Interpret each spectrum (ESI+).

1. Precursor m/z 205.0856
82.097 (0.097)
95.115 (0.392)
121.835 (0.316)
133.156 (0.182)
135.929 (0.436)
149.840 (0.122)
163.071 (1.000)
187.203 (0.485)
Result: Tentative composition C12H13O3+. This scan alone may not settle the call. Much of the strong signal is not assigned to this ion. Observed at 75.3 min.

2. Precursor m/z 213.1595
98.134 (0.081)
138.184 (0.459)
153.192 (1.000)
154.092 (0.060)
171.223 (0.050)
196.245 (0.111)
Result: Tentative composition C11H21N2O2+. This scan alone may not settle the call. Much of the strong signal is not assigned to this ion. Observed at 75.1 min.

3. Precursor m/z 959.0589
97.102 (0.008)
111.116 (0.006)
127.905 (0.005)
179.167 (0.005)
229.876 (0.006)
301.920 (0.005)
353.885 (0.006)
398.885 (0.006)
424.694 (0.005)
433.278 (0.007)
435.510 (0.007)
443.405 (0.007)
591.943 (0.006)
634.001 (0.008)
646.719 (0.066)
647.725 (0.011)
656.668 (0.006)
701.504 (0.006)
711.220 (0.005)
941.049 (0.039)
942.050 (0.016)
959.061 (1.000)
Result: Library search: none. No formula scored well. Mass differences fit H2O to 941.049. Small ions: 111.116 C8H15+, 97.102 C7H13+. Observed at 77.0 min.

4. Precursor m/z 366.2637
95.086 (0.895) <C7H11+>
97.101 (0.719) <C7H13+>
103.116 (0.337)
109.101 (0.968) <C8H13+>
111.117 (0.535) <C8H15+>
121.101 (0.313) <C9H13+>
123.117 (1.000) <C9H15+>
129.046 (0.246)
133.893 (0.322)
262.860 (0.296)
268.300 (0.671)
284.295 (0.776)
330.212 (0.313)
336.663 (0.276)
348.198 (0.442)
348.331 (0.488)
Result: Tentative composition C21H36NO4+. (p = 0.80). Observed at 75.2 min.

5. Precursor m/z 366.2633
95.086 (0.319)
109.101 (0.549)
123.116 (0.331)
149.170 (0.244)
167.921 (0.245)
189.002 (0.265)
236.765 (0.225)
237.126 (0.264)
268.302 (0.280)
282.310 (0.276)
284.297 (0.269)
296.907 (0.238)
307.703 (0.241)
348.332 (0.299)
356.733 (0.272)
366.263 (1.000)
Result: Tentative composition C21H36NO4+. Observed at 76.2 min.

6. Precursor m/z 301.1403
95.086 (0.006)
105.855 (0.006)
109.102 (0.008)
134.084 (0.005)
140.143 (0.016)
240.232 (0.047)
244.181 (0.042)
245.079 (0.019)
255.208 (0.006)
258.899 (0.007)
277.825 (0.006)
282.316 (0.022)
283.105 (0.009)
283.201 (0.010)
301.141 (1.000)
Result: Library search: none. No formula scored well. Mass differences fit C4H8 to 245.079. Small ions: 140.143 C9H18N+, 109.102 C8H13+, 95.086 C7H11+. Observed at 76.9 min.

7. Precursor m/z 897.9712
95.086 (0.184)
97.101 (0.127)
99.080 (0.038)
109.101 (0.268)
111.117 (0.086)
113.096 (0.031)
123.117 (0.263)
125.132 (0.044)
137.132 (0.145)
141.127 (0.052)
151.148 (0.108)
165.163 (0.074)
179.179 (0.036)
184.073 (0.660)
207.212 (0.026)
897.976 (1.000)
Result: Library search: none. No formula scored well. Small ions: 165.163 C12H21+, 151.148 C11H19+, 137.132 C10H17+, 125.132 C9H17+, 123.117 C9H15+, 111.117 C8H15+, 109.101 C8H13+, 97.101 C7H13+, 95.086 C7H11+. Observed at 75.5 min.

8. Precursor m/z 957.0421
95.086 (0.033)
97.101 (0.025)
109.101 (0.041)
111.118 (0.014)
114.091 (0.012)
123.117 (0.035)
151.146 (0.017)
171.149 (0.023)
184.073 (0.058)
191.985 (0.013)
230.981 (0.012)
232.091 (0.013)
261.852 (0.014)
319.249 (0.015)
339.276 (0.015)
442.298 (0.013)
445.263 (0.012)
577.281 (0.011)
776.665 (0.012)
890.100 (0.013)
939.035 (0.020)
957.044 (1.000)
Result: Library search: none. No formula scored well. Mass differences fit H2O to 939.035. Small ions: 123.117 C9H15+, 111.118 C8H15+, 109.101 C8H13+, 97.101 C7H13+, 95.086 C7H11+. Observed at 76.2 min.

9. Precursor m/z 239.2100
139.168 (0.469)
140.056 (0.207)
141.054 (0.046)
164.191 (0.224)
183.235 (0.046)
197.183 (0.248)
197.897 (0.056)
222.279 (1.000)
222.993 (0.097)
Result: The ion is C14H27N2O+. This scan alone may not settle the call. Much of the strong signal is not assigned to this ion. Observed at 76.1 min.

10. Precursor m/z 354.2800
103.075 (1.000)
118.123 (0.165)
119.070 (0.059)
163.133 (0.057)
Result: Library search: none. No formula scored well. Small ions: 163.133 C8H19O3+, 119.070 C5H11O3+, 118.123 C6H16NO+. Observed at 77.4 min.

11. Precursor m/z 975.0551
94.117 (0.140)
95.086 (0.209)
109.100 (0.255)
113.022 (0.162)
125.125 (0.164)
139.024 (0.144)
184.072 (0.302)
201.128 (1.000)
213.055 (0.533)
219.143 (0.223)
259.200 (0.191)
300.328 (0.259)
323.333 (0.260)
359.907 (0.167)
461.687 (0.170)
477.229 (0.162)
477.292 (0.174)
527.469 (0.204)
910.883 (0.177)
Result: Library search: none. No formula scored well. Small ions: 109.100 C8H13+, 95.086 C7H11+. Observed at 75.4 min.

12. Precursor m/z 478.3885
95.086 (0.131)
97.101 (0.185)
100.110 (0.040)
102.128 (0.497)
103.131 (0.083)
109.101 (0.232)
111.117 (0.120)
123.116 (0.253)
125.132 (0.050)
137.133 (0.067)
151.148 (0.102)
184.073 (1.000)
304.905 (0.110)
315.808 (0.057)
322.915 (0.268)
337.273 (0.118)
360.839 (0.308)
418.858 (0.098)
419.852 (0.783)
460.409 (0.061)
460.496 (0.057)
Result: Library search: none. No formula scored well. Small ions: 151.148 C11H19+, 137.133 C10H17+, 123.116 C9H15+, 111.117 C8H15+, 109.101 C8H13+, 102.128 C6H16N+, 97.101 C7H13+, 95.086 C7H11+. Observed at 75.9 min.

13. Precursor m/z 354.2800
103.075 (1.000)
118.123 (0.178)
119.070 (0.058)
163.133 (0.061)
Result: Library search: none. No formula scored well. Small ions: 163.133 C8H19O3+, 119.070 C5H11O3+, 118.123 C6H16NO+. Observed at 76.3 min.

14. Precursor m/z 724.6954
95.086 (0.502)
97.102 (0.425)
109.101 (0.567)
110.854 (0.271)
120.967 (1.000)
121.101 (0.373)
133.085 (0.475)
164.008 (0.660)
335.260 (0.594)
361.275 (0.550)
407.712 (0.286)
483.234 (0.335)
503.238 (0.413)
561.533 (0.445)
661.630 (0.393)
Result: Tentative composition C49H90NO2+. This scan alone may not settle the call. Observed at 75.0 min.

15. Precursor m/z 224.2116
98.096 (0.117) <C6H12N+ loss of C7H14N2>
100.112 (0.079) <C6H14N+ loss of C7H12N2>
110.096 (0.045) <C7H12N+ loss of C6H14N2>
112.112 (0.084) <C7H14N+ loss of C6H12N2>
124.112 (0.071) <C8H14N+ loss of C5H12N2>
125.107 (0.181) <C7H13N2+ loss of C6H13N>
127.123 (0.098) <C7H15N2+ loss of C6H11N>
138.128 (0.104) <C9H16N+ loss of C4H10N2>
141.138 (0.055) <C8H17N2+ loss of C5H9N>
152.143 (0.111) <C10H18N+ loss of C3H8N2>
153.138 (0.115) <C9H17N2+ loss of C4H9N>
164.107 (0.123)
164.143 (1.000) <C11H18N+ loss of C2H8N2>
165.138 (0.040) <C10H17N2+ loss of C3H9N>
167.154 (0.438) <C10H19N2+ loss of C3H7N>
181.170 (0.083) <C11H21N2+ loss of C2H5N>
182.154 (0.319)
207.185 (0.133) <C13H23N2+ loss of NH3>
Result: Ion C13H26N3+, likely [M+H]+ of C13H25N3; structure open. (p = 0.87). Observed at 75.9 min.
Structure candidates for C13H25N3 [M+H]+, most likely first: CC(C)C1N2CC3(C)CN1CC(C)(C2)C3N 0.11; something else 0.89

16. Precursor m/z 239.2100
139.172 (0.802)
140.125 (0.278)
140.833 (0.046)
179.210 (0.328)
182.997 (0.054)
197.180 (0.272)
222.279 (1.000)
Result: The ion is C14H27N2O+. This scan alone may not settle the call. Much of the strong signal is not assigned to this ion. Observed at 77.2 min.

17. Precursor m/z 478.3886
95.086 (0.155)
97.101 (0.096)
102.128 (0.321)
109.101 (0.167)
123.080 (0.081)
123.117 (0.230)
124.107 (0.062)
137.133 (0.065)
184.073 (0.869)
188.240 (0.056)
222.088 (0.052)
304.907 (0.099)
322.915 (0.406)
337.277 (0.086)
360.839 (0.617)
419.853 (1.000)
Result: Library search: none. No formula scored well. Small ions: 137.133 C10H17+, 123.117 C9H15+, 109.101 C8H13+, 102.128 C6H16N+, 97.101 C7H13+, 95.086 C7H11+. Observed at 77.0 min.

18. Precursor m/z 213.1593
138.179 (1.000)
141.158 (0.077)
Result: Tentative composition C11H21N2O2+. Much of the strong signal is not assigned to this ion. Observed at 76.2 min.

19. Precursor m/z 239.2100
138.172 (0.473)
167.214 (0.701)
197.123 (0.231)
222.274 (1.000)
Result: The ion is C14H27N2O+. This scan alone may not settle the call. Much of the strong signal is not assigned to this ion. Observed at 75.0 min.

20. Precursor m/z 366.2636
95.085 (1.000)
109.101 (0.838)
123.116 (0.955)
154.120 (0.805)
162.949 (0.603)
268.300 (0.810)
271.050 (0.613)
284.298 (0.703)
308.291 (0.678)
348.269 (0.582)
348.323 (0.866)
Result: Tentative composition C21H36NO4+. Observed at 77.3 min.

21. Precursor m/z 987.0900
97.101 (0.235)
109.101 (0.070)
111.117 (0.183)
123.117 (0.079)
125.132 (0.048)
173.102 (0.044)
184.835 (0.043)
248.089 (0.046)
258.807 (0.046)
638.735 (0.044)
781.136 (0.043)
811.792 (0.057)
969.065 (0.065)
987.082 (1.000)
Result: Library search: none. No formula scored well. Small ions: 173.102 C6H13N4O2+, 125.132 C9H17+, 123.117 C9H15+, 111.117 C8H15+, 109.101 C8H13+, 97.101 C7H13+. Observed at 76.1 min.

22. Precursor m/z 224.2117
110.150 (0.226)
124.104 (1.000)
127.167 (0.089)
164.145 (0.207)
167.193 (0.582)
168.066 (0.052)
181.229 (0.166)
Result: The ion is C13H26N3+. This scan alone may not settle the call. Much of the strong signal is not assigned to this ion. Observed at 77.0 min.

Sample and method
Organism or sample type: Homo sapiens
Acquired on: LTQ Orbitrap Velos
Time: 12 h
Material: primary human airway epithelial cells
Treatment: icMERS-CoV infection
Method: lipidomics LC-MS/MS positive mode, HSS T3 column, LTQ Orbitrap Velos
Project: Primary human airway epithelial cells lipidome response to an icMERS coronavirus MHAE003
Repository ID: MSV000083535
